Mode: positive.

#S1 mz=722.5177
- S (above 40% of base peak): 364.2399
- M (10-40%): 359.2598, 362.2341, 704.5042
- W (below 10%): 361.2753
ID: Composition C41H73NO7P+; not identified further. Likely class: Glycerophospholipids. A better scan would help confirm this. Confidence 0.92. Retention time: 3720 s.
Fragment ions: 359.2598 C23H35O3+; 361.2753 C23H37O3+

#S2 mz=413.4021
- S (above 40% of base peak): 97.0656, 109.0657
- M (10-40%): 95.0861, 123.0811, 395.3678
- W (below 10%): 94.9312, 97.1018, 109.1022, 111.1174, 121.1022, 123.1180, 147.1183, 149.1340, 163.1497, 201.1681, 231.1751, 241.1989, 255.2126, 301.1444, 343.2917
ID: Ion C26H53O3+, likely [M+H]+ of C26H52O3; structure open. Likely class: Fatty Acyls. Confidence 0.79. Retention time: 3759 s.
Fragment ions: 95.0861 C7H11+; 97.0656 C6H9O+; 97.1018 C7H13+; 109.0657 C7H9O+; 109.1022 C8H13+; 111.1174 C8H15+; 121.1022 C9H13+; 123.0811 C8H11O+; 123.1180 C9H15+; 147.1183 C11H15+; 149.1340 C11H17+; 163.1497 C12H19+

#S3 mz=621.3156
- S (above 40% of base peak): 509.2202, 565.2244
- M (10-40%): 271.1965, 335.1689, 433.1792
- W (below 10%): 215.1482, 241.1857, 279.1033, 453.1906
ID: Composition C33H51O7P2+; not identified further. A better scan would help confirm this. Retention time: 3775 s.

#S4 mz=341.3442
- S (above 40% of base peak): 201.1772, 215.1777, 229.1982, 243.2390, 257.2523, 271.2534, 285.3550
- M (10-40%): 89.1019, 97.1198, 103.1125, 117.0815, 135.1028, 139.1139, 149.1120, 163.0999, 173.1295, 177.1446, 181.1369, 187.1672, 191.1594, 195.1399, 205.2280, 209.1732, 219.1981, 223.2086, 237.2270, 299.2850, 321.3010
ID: Composition C22H45O2+; not identified further. A better scan would help confirm this. Much of the strong signal is not assigned to this ion. Retention time: 3759 s.

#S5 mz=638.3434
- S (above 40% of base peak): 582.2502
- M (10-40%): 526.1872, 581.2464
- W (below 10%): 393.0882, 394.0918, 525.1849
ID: Ion formula probably C33H54NO7P2+. This ion alone may not settle the call. Much of the strong signal is not assigned to this ion. Retention time: 3769 s.

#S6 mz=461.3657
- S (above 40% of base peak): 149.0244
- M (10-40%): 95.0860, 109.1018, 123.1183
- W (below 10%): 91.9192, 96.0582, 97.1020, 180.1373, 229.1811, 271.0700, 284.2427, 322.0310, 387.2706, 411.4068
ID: Ion C29H49O4+, likely [M+H]+ of C29H48O4; structure open. Likely class: Benzene and substituted derivatives. Confidence 0.87. Retention time: 3755 s.
Fragment ions: 95.0860 C7H11+; 97.1020 C7H13+; 109.1018 C8H13+; 123.1183 C9H15+; 149.0244 C8H5O3+; 229.1811 C13H25O3+
Ranked candidates for C29H48O4 [M+H]+: 1-O-decyl 2-O-undecyl benzene-1,2-dicarboxylate, CCCCCCCCCCCOC(=O)c1ccccc1C(=O)OCCCCCCCCCC: 19%; 2-henicosoxycarbonylbenzoic acid, CCCCCCCCCCCCCCCCCCCCCOC(=O)c1ccccc1C(=O)O: 7%; 1-O-decyl 2-O-(9-methyldecyl) benzene-1,2-dicarboxylate, CCCCCCCCCCOC(=O)c1ccccc1C(=O)OCCCCCCCCC(C)C: 3%; none of these: 71%

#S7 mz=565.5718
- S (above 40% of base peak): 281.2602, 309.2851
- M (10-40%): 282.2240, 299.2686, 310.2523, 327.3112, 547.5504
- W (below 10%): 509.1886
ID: Composition C36H73N2O2+; not identified further. A better scan would help confirm this. Retention time: 3714 s.

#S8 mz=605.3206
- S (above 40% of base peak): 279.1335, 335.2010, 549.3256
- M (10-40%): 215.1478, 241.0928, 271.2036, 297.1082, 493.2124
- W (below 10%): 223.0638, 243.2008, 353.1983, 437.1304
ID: Composition C33H51O6P2+; not identified further. A better scan would help confirm this. Retention time: 3775 s.

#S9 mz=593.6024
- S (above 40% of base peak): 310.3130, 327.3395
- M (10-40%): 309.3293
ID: Likely CCCCCCCCCCCCCCCCCC(=O)NCCNC(=O)CCCCCCCCCCCCCCCCC or a close isomer (C38H76N2O2, [M+H]+). Likely class: Fatty Acyls. Confidence 0.75. Retention time: 3778 s.
Fragment ions: 309.3293 C20H41N2+; 310.3130 C20H40NO+; 327.3395 C20H43N2O+
Ranked candidates for C38H76N2O2 [M+H]+: CCCCCCCCCCCCCCCCCC(=O)NCCNC(=O)CCCCCCCCCCCCCCCCC: 75%; none of these: 25%

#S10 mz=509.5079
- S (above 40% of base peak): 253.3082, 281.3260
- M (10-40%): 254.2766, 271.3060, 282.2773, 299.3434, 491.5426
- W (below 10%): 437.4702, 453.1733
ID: Composition C32H65N2O2+; not identified further. A better scan would help confirm this. Much of the strong signal is not assigned to this ion. Retention time: 3755 s.

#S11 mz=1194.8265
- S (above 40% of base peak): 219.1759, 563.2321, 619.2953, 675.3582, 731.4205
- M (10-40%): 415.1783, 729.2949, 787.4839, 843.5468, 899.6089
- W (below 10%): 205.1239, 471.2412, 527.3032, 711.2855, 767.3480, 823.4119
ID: Ion formula probably C73H112NO12+. Confidence 0.35. Retention time: 3790 s.
Fragment ions: 205.1239 C13H17O2+; 219.1759 C15H23O+; 415.1783 C23H27O7+; 471.2412 C27H35O7+; 675.3582 C40H51O9+; 729.2949 C41H45O12+; 731.4205 C44H59O9+; 787.4839 C48H67O9+; 843.5468 C52H75O9+; 899.6089 C56H83O9+

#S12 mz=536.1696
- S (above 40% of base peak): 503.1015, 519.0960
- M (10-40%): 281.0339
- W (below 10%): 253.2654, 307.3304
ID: Likely siloxane background ion. A better scan would help confirm this. Confidence 0.93. Retention time: 3781 s.

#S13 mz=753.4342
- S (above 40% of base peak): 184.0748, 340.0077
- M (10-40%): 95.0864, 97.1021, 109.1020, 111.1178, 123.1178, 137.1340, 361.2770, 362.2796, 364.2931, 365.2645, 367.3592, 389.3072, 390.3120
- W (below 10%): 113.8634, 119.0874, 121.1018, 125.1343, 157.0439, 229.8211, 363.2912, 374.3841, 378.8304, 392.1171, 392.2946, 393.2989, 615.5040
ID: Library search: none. Formula: undetermined. Fragments with one fitting formula: 137.1340 C10H17+, 123.1178 C9H15+, 121.1018 C9H13+, 111.1178 C8H15+, 109.1020 C8H13+, 97.1021 C7H13+, 95.0864 C7H11+. Retention time: 3769 s.

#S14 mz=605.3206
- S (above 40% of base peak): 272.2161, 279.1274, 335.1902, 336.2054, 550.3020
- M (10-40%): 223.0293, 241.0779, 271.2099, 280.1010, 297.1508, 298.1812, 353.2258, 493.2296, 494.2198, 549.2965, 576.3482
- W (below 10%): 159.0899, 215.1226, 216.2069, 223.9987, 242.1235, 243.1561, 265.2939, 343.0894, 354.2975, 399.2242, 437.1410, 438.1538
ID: Composition C33H51O6P2+; not identified further. A better scan would help confirm this. Retention time: 3718 s.

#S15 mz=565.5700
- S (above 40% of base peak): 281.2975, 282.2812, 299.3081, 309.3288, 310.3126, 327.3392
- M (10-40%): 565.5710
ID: Likely N-[2-(hexadecanoylamino)ethyl]octadecanamide, CCCCCCCCCCCCCCCCCC(=O)NCCNC(=O)CCCCCCCCCCCCCCC or a close isomer (C36H72N2O2, [M+H]+). Likely class: Fatty Acyls. Confidence 0.73. Retention time: 3779 s.
Fragment ions: 281.2975 C18H37N2+; 282.2812 C18H36NO+; 299.3081 C18H39N2O+; 309.3288 C20H41N2+; 310.3126 C20H40NO+; 327.3392 C20H43N2O+; 565.5710 C36H73N2O2+ (precursor)
Ranked candidates for C36H72N2O2 [M+H]+: N-[2-(hexadecanoylamino)ethyl]octadecanamide, CCCCCCCCCCCCCCCCCC(=O)NCCNC(=O)CCCCCCCCCCCCCCC: 73%; none of these: 27%

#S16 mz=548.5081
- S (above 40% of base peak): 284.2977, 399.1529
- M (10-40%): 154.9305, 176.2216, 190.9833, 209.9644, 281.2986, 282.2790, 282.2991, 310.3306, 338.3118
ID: Ion formula probably C35H66NO3+. Retention time: 3740 s.

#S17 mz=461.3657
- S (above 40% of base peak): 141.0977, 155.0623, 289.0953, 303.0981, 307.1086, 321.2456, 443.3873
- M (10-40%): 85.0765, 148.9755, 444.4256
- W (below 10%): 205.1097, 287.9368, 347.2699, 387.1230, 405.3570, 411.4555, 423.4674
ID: Composition C29H49O4+; not identified further. A better scan would help confirm this. Much of the strong signal is not assigned to this ion. Retention time: 3755 s.

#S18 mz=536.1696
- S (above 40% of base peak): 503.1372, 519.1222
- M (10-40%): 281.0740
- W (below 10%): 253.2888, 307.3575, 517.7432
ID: Likely siloxane background ion. A better scan would help confirm this. Confidence 0.93. Retention time: 3782 s.

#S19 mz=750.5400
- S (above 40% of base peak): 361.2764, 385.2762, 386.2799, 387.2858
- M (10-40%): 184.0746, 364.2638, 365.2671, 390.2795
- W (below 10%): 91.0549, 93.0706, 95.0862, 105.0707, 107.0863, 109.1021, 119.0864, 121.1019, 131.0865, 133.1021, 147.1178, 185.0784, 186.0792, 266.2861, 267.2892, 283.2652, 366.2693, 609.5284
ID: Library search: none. Formula: undetermined. Fragments with one fitting formula: 133.1021 C10H13+, 131.0865 C10H11+, 119.0864 C9H11+, 109.1021 C8H13+, 107.0863 C8H11+, 105.0707 C8H9+, 95.0862 C7H11+, 93.0706 C7H9+, 91.0549 C7H7+. Retention time: 3785 s.

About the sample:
Organism: Mus musculus
Mass spectrometer: LTQ Orbitrap Velos
Preparation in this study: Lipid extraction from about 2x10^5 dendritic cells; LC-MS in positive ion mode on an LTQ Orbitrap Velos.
Treatment: mock inoculum
Time: 12 h
Material: dendritic cells
Method: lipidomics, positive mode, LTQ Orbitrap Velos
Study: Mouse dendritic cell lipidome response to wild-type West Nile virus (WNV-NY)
